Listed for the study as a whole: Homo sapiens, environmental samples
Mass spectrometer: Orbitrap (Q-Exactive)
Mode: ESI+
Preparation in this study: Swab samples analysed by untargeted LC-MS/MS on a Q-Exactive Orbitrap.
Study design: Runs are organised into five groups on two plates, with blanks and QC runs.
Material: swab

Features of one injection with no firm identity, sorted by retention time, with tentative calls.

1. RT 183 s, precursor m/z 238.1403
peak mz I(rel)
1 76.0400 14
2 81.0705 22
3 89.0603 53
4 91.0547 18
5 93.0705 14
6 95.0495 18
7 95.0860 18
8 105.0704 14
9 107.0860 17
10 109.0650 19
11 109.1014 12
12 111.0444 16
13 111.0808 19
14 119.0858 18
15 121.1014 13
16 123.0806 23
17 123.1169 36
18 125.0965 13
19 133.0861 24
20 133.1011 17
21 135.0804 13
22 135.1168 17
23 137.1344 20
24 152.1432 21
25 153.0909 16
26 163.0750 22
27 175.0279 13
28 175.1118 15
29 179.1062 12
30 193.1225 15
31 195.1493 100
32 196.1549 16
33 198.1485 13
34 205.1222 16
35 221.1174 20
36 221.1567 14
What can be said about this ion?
Small ions: 152.1432 C10H18N+, 125.0965 C8H13O+, 123.1169 C9H15+, 111.0808 C7H11O+, 109.1014 C8H13+, 95.0860 C7H11+, 89.0603 C4H9O2+, 81.0705 C6H9+, 76.0400 C2H6NO2+.

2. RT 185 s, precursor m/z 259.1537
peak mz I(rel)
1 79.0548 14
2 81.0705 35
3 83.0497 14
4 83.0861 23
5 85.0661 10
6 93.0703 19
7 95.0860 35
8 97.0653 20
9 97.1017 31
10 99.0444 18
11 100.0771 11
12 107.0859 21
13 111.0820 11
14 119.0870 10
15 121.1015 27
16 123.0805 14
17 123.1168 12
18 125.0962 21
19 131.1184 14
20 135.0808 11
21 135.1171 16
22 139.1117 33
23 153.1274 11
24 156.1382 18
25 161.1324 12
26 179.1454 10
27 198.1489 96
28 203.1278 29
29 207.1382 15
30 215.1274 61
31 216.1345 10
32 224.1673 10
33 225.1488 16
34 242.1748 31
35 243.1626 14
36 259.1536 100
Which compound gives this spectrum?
Ion formula probably C13H23O5+. This scan alone may not settle the call.
Ranked candidates for C13H22O5 [M+H]+: 10-(oxiran-2-ylmethoxy)-10-oxodecanoic acid, O=C(O)CCCCCCCCC(=O)OCC1CO1, p=20%; something else, p=80%
Annotated peaks: m/z 79.0548 C6H7+; m/z 81.0705 C6H9+; m/z 83.0497 C5H7O+; m/z 83.0861 C6H11+; m/z 93.0703 C7H9+; m/z 95.0860 C7H11+; m/z 97.0653 C6H9O+; m/z 97.1017 C7H13+; m/z 99.0444 C5H7O2+; m/z 107.0859 C8H11+; m/z 121.1015 C9H13+; m/z 123.0805 C8H11O+; m/z 123.1168 C9H15+; m/z 125.0962 C8H13O+; m/z 135.0808 C9H11O+; m/z 135.1171 C10H15+; m/z 139.1117 C9H15O+; m/z 153.1274 C10H17O+; m/z 161.1324 C12H17+ (loss of CH6O5); m/z 203.1278 C10H19O4+ (loss of C3H4O); m/z 215.1274 C11H19O4+ (loss of C2H4O); m/z 259.1536 C13H23O5+ precursor

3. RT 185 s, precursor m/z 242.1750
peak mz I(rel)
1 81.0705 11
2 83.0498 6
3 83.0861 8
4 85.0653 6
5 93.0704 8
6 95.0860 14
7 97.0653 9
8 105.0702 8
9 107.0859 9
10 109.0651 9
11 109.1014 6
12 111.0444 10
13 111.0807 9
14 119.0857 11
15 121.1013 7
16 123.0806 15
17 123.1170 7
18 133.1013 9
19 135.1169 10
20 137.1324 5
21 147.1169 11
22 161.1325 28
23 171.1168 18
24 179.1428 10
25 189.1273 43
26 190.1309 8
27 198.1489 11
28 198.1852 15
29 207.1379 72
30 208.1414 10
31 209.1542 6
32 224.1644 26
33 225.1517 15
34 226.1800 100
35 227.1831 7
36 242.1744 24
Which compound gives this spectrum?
The ion is C13H24NO3+.
Annotated peaks: m/z 81.0705 C6H9+; m/z 83.0498 C5H7O+; m/z 83.0861 C6H11+; m/z 85.0653 C5H9O+; m/z 93.0704 C7H9+; m/z 95.0860 C7H11+; m/z 97.0653 C6H9O+; m/z 105.0702 C8H9+; m/z 107.0859 C8H11+; m/z 109.0651 C7H9O+; m/z 109.1014 C8H13+; m/z 111.0444 C6H7O2+; m/z 111.0807 C7H11O+; m/z 119.0857 C9H11+; m/z 121.1013 C9H13+; m/z 123.0806 C8H11O+; m/z 123.1170 C9H15+; m/z 135.1169 C10H15+; m/z 137.1324 C10H17+; m/z 147.1169 C11H15+ (loss of C2H9NO3); m/z 161.1325 C12H17+ (loss of CH7NO3); m/z 171.1168 C13H15+ (loss of H9NO3); m/z 179.1428 C12H19O+ (loss of CH5NO2); m/z 189.1273 C13H17O+ (loss of 2 H2O + NH3); m/z 198.1489 C11H20NO2+ (loss of C2H4O); m/z 198.1852 C12H24NO+ (loss of CO2); m/z 207.1379 C13H19O2+ (loss of H2O + NH3); m/z 224.1644 C13H22NO2+ (loss of H2O); m/z 242.1744 C13H24NO3+ precursor

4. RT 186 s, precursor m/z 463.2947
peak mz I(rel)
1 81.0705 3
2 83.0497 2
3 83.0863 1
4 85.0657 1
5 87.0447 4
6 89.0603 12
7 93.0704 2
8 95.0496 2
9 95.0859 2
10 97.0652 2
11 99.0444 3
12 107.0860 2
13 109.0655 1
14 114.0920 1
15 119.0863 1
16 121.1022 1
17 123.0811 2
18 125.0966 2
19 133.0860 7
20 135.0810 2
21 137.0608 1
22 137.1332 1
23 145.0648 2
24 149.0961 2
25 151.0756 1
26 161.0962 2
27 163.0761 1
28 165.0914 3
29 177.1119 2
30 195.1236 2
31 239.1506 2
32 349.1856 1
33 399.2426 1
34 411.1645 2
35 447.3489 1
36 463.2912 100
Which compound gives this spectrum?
Small ions: 149.0961 C10H13O+, 137.1332 C10H17+, 135.0810 C9H11O+, 125.0966 C8H13O+, 123.0811 C8H11O+, 119.0863 C9H11+, 114.0920 C6H12NO+, 109.0655 C7H9O+, 107.0860 C8H11+, 99.0444 C5H7O2+, 97.0652 C6H9O+, 95.0859 C7H11+, 95.0496 C6H7O+, 93.0704 C7H9+, 89.0603 C4H9O2+, 87.0447 C4H7O2+, 83.0863 C6H11+, 83.0497 C5H7O+, 81.0705 C6H9+.

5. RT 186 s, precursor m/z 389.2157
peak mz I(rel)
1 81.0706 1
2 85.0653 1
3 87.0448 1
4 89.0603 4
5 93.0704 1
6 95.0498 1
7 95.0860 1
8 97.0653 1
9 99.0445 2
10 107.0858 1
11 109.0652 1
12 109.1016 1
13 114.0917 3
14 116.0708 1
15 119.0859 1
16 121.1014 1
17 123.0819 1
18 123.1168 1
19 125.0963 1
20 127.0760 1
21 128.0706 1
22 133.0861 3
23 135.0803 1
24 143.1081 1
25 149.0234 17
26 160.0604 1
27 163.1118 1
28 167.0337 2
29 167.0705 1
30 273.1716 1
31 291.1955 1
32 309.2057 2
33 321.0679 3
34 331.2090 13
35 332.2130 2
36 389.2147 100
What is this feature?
Small ions: 163.1118 C11H15O+, 128.0706 C6H10NO2+, 127.0760 C7H11O2+, 125.0963 C8H13O+, 123.1168 C9H15+, 121.1014 C9H13+, 119.0859 C9H11+, 116.0708 C5H10NO2+, 114.0917 C6H12NO+, 109.1016 C8H13+, 109.0652 C7H9O+, 107.0858 C8H11+, 99.0445 C5H7O2+, 97.0653 C6H9O+, 95.0860 C7H11+, 95.0498 C6H7O+, 93.0704 C7H9+, 89.0603 C4H9O2+, 87.0448 C4H7O2+, 85.0653 C5H9O+, 81.0706 C6H9+.

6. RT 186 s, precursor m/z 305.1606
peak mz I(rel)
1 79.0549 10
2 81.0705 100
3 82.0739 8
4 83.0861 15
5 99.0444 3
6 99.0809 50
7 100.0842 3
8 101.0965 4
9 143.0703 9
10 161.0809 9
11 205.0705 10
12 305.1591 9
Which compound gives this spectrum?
Small ions: 143.0703 C7H11O3+, 99.0809 C6H11O+, 83.0861 C6H11+, 81.0705 C6H9+, 79.0549 C6H7+. Candidate ion formulas, none certain: C14H25O7+ (score 0.37, explains 92%); C15H21N4O3+ (score 0.12, explains 81%).

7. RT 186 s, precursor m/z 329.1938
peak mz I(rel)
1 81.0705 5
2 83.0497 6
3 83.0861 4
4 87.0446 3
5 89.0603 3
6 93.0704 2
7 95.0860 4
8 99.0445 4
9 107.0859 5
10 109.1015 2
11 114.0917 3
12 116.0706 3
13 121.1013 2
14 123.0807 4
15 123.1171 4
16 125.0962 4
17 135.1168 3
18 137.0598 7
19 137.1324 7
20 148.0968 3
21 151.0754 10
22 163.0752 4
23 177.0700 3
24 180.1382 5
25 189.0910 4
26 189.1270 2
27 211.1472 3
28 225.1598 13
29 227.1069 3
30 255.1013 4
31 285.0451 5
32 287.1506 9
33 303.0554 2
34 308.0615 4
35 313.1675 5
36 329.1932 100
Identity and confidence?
Small ions: 148.0968 C6H14NO3+, 137.1324 C10H17+, 135.1168 C10H15+, 125.0962 C8H13O+, 123.1171 C9H15+, 123.0807 C8H11O+, 121.1013 C9H13+, 116.0706 C5H10NO2+, 114.0917 C6H12NO+, 109.1015 C8H13+, 107.0859 C8H11+, 99.0445 C5H7O2+, 95.0860 C7H11+, 93.0704 C7H9+, 89.0603 C4H9O2+, 87.0446 C4H7O2+, 83.0861 C6H11+, 83.0497 C5H7O+, 81.0705 C6H9+.

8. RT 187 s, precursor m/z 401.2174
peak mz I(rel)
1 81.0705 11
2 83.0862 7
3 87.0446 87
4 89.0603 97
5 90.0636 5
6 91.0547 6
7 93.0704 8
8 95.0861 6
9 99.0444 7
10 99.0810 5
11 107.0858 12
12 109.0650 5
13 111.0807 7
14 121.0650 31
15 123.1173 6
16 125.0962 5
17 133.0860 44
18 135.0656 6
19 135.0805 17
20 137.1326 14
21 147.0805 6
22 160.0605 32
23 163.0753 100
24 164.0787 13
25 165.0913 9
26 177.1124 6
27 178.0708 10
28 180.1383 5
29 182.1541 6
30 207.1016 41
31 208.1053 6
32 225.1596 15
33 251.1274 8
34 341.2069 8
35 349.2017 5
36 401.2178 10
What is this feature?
Ion C20H33O8+, likely [M+H]+ of C20H32O8; structure open.
Annotated peaks: m/z 81.0705 C6H9+; m/z 83.0862 C6H11+; m/z 87.0446 C4H7O2+; m/z 89.0603 C4H9O2+; m/z 91.0547 C7H7+; m/z 93.0704 C7H9+; m/z 95.0861 C7H11+; m/z 99.0444 C5H7O2+; m/z 99.0810 C6H11O+; m/z 107.0858 C8H11+; m/z 109.0650 C7H9O+; m/z 111.0807 C7H11O+; m/z 121.0650 C8H9O+; m/z 123.1173 C9H15+; m/z 125.0962 C8H13O+; m/z 135.0656 C5H11O4+; m/z 135.0805 C9H11O+; m/z 137.1326 C10H17+; m/z 147.0805 C10H11O+; m/z 163.0753 C10H11O2+; m/z 165.0913 C10H13O2+; m/z 177.1124 C8H17O4+; m/z 207.1016 C12H15O3+; m/z 251.1274 C14H19O4+; m/z 401.2178 C20H33O8+ precursor

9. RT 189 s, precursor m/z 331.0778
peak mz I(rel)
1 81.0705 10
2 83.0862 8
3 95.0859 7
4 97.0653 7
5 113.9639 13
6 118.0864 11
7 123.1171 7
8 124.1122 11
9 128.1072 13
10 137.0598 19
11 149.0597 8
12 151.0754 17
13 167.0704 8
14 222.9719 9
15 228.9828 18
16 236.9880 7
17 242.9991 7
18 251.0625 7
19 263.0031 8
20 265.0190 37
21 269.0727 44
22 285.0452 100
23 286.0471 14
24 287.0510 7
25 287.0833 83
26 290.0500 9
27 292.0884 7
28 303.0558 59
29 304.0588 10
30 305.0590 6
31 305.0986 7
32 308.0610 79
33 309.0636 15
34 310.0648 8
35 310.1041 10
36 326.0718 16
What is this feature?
Small ions: 128.1072 C7H14NO+, 124.1122 C8H14N+, 123.1171 C9H15+, 118.0864 C5H12NO2+, 97.0653 C6H9O+, 95.0859 C7H11+, 83.0862 C6H11+, 81.0705 C6H9+.

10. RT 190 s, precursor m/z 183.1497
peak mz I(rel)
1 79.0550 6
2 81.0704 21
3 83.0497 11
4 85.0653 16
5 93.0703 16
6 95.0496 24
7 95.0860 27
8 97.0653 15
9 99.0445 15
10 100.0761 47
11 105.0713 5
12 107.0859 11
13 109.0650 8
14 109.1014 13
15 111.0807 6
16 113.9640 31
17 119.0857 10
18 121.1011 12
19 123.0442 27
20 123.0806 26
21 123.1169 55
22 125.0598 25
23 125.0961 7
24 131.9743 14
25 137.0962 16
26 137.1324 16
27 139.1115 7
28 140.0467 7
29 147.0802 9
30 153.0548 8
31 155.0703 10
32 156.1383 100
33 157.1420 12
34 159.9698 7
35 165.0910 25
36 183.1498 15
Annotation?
Ion C10H19N2O+, likely [M+H]+ of C10H18N2O; structure open. This scan alone may not settle the call.
Annotated peaks: m/z 79.0550 C6H7+; m/z 81.0704 C6H9+; m/z 83.0497 C5H7O+; m/z 85.0653 C5H9O+ (loss of C5H10N2); m/z 93.0703 C7H9+ (loss of C3H10N2O); m/z 95.0496 C6H7O+ (loss of C4H12N2); m/z 95.0860 C7H11+ (loss of C3H8N2O); m/z 97.0653 C6H9O+ (loss of C4H10N2); m/z 100.0761 C5H10NO+ (loss of C5H9N); m/z 107.0859 C8H11+ (loss of C2H8N2O); m/z 109.0650 C7H9O+ (loss of C3H10N2); m/z 109.1014 C8H13+ (loss of C2H6N2O); m/z 111.0807 C7H11O+ (loss of C3H8N2); m/z 119.0857 C9H11+ (loss of CH8N2O); m/z 121.1011 C9H13+ (loss of CH6N2O); m/z 123.0806 C8H11O+ (loss of C2H8N2); m/z 123.1169 C9H15+ (loss of CH4N2O); m/z 125.0961 C8H13O+ (loss of C2H6N2); m/z 137.0962 C9H13O+ (loss of CH6N2); m/z 139.1115 C9H15O+ (loss of CH4N2); m/z 156.1383 C9H18NO+ (loss of HCN); m/z 183.1498 C10H19N2O+ precursor

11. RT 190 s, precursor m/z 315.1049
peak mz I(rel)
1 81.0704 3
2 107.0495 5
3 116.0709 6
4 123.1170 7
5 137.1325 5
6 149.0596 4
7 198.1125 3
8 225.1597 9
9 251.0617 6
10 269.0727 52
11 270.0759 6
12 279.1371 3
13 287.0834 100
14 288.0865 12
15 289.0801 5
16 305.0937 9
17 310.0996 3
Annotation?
Reads as metal adduct ion.

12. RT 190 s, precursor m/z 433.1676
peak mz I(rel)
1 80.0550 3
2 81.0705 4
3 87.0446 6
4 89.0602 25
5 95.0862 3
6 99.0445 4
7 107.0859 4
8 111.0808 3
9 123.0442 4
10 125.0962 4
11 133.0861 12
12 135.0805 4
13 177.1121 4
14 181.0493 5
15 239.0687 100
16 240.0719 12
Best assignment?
Small ions: 89.0602 C4H9O2+, 87.0446 C4H7O2+.

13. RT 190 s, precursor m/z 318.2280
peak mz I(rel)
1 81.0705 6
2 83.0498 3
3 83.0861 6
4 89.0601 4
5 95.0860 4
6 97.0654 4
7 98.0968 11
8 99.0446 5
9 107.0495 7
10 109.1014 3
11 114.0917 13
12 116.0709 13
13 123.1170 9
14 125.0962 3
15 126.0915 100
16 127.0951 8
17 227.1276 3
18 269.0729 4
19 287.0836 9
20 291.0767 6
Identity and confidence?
Ion C16H32NO5+, likely [M+H]+ of C16H31NO5; structure open. This scan alone may not settle the call.
Annotated peaks: m/z 81.0705 C6H9+; m/z 83.0861 C6H11+; m/z 98.0968 C6H12N+; m/z 99.0446 C5H7O2+; m/z 107.0495 C7H7O+; m/z 114.0917 C6H12NO+; m/z 116.0709 C5H10NO2+; m/z 123.1170 C9H15+; m/z 126.0915 C7H12NO+

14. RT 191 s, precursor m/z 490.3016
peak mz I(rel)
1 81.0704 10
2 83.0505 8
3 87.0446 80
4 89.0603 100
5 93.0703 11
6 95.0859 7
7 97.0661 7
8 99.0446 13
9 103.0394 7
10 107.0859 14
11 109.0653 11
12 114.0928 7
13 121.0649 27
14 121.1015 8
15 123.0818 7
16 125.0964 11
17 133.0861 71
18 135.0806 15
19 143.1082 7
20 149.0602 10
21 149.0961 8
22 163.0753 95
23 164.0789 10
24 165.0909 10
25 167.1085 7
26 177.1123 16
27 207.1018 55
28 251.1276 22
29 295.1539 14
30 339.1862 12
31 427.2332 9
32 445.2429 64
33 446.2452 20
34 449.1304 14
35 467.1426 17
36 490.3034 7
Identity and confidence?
Ion C24H44NO9+, likely [M+NH4]+ of C24H40O9; structure open.
Annotated peaks: m/z 81.0704 C6H9+; m/z 87.0446 C4H7O2+; m/z 89.0603 C4H9O2+; m/z 93.0703 C7H9+; m/z 95.0859 C7H11+; m/z 99.0446 C5H7O2+; m/z 103.0394 C4H7O3+; m/z 107.0859 C8H11+; m/z 109.0653 C7H9O+; m/z 121.0649 C8H9O+; m/z 121.1015 C9H13+; m/z 125.0964 C8H13O+; m/z 135.0806 C9H11O+; m/z 149.0602 C9H9O2+; m/z 149.0961 C10H13O+; m/z 163.0753 C10H11O2+; m/z 165.0909 C10H13O2+; m/z 177.1123 C8H17O4+; m/z 207.1018 C12H15O3+; m/z 251.1276 C14H19O4+; m/z 427.2332 C22H35O8+ (loss of C2H9NO); m/z 445.2429 C22H37O9+ (loss of C2H7N); m/z 490.3034 C24H44NO9+ precursor

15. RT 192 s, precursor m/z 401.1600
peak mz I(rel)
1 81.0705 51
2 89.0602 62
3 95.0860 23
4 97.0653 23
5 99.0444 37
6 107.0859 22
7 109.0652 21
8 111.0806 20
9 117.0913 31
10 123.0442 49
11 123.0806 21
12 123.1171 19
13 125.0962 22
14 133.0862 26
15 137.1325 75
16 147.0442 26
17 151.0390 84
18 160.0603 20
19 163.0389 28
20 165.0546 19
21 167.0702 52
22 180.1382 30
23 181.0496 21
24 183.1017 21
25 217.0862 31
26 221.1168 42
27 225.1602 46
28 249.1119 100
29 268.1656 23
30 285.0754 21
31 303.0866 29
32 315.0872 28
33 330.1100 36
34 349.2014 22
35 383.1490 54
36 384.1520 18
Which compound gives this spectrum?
Ion formula probably C22H25O7+.
Annotated peaks: m/z 81.0705 C6H9+; m/z 89.0602 C4H9O2+; m/z 95.0860 C7H11+; m/z 97.0653 C6H9O+; m/z 99.0444 C5H7O2+; m/z 107.0859 C8H11+; m/z 109.0652 C7H9O+; m/z 111.0806 C7H11O+; m/z 117.0913 C6H13O2+; m/z 123.0442 C7H7O2+; m/z 123.0806 C8H11O+; m/z 123.1171 C9H15+; m/z 125.0962 C8H13O+; m/z 137.1325 C10H17+; m/z 147.0442 C9H7O2+; m/z 151.0390 C8H7O3+; m/z 163.0389 C9H7O3+; m/z 165.0546 C9H9O3+; m/z 167.0702 C9H11O3+; m/z 181.0496 C9H9O4+; m/z 183.1017 C10H15O3+; m/z 217.0862 C13H13O3+; m/z 221.1168 C13H17O3+; m/z 249.1119 C14H17O4+; m/z 285.0754 C16H13O5+; m/z 303.0866 C16H15O6+ (loss of C6H10O); m/z 315.0872 C17H15O6+ (loss of C5H10O); m/z 330.1100 C18H18O6+•; m/z 383.1490 C22H23O6+ (loss of H2O)

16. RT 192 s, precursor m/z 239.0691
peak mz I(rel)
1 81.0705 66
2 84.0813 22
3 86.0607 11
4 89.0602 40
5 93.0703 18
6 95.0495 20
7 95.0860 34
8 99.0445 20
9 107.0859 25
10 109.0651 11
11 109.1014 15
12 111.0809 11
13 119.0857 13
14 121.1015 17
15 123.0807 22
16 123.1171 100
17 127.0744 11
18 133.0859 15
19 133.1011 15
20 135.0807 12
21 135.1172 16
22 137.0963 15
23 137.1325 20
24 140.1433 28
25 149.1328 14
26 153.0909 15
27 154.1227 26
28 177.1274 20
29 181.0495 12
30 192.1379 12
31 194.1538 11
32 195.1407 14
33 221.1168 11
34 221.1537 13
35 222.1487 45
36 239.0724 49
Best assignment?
Small ions: 135.0807 C9H11O+, 119.0857 C9H11+, 111.0809 C7H11O+, 109.0651 C7H9O+, 99.0445 C5H7O2+, 95.0860 C7H11+, 95.0495 C6H7O+, 93.0703 C7H9+, 89.0602 C4H9O2+, 86.0607 C4H8NO+, 84.0813 C5H10N+, 81.0705 C6H9+.
